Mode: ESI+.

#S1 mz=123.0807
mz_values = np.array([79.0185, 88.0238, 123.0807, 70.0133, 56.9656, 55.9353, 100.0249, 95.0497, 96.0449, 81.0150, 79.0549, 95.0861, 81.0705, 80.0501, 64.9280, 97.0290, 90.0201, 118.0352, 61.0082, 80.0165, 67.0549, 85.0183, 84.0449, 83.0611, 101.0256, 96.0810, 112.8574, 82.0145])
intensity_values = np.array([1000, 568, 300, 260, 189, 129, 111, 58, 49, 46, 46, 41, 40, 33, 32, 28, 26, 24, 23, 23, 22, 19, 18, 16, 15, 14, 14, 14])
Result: C8H11O+; most likely C8H10O as [M+H]+. No structure assigned. tR 2.0 min.

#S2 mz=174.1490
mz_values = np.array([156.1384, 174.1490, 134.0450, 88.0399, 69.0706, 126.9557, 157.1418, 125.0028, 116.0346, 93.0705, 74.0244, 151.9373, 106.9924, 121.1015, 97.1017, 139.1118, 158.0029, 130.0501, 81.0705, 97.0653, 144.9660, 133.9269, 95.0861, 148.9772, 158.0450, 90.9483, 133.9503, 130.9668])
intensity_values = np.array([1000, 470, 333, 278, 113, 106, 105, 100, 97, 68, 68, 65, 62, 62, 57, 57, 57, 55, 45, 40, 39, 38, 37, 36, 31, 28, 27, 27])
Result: C9H20NO2+; most likely C9H19NO2 as [M+H]+. No structure assigned. tR 2.1 min.
Assigned peaks: 174.1490 C9H20NO2+ (precursor); 156.1384 C9H18NO+; 139.1118 C9H15O+; 121.1015 C9H13+; 97.1017 C7H13+; 97.0653 C6H9O+; 93.0705 C7H9+; 88.0399 C3H6NO2+; 81.0705 C6H9+; 74.0244 C2H4NO2+; 69.0706 C5H9+
Candidates for C9H19NO2 [M+H]+, with the chance of each: 9-aminononanoic acid, NCCCCCCCCC(=O)O: 0.23; not listed: 0.77

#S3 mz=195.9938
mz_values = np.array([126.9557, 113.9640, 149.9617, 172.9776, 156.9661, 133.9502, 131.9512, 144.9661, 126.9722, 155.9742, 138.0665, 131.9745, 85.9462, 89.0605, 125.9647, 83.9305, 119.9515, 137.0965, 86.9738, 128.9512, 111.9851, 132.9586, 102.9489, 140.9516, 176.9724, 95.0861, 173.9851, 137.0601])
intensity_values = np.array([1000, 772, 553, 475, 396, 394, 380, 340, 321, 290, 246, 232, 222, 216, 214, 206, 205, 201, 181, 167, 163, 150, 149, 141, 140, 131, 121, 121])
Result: Reads as inorganic or metal-containing ion. tR 2.0 min.

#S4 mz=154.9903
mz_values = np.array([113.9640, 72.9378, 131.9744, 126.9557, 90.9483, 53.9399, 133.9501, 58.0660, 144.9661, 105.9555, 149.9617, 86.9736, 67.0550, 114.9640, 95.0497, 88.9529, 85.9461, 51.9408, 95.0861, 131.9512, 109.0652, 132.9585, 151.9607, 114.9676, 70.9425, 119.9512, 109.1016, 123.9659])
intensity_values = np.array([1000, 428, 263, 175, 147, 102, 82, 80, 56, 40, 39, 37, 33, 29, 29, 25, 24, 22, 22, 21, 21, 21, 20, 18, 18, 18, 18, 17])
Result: Reads as inorganic or metal-containing ion. tR 2.0 min.

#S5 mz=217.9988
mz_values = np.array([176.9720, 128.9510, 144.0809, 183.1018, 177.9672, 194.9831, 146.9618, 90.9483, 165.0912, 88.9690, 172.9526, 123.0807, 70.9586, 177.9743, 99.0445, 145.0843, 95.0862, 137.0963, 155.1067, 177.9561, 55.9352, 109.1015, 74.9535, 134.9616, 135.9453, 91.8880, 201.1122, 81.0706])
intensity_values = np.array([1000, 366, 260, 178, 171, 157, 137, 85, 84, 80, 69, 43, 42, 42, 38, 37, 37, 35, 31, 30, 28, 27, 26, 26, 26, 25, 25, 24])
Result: Reads as inorganic or metal-containing ion. tR 1.9 min.

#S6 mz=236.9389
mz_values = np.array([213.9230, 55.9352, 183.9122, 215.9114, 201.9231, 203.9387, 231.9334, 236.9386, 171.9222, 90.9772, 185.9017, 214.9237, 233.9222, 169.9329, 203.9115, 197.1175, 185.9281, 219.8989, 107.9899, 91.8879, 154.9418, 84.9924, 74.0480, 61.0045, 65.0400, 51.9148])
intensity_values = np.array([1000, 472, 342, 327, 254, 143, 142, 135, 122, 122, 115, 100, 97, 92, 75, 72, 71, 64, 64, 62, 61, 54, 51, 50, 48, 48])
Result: Reads as inorganic or metal-containing ion. tR 1.9 min.

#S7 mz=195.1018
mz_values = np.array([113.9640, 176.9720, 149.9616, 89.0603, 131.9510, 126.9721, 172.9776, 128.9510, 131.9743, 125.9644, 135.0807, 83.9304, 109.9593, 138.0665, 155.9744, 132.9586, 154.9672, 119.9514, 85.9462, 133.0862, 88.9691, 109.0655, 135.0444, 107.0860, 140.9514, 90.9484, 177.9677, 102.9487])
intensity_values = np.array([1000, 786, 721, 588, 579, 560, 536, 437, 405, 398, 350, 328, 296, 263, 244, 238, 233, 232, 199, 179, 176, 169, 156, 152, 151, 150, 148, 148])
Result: C11H15O3+; most likely C11H14O3 as [M+H]+. No structure assigned. Much of the strong signal is not assigned to this ion. tR 2.0 min.

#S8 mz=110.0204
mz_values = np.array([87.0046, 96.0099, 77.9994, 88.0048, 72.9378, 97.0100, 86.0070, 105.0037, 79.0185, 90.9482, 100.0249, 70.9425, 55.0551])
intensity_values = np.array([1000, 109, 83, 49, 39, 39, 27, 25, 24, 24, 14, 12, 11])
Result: Probably not a sample metabolite as such: magnesium adduct ion, MgC2H4N3O+. tR 2.0 min.

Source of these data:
Organism or sample type: Homo sapiens
Instrument: Q Exactive
Study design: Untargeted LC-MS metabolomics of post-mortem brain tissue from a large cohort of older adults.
Material: brain tissue
Dataset: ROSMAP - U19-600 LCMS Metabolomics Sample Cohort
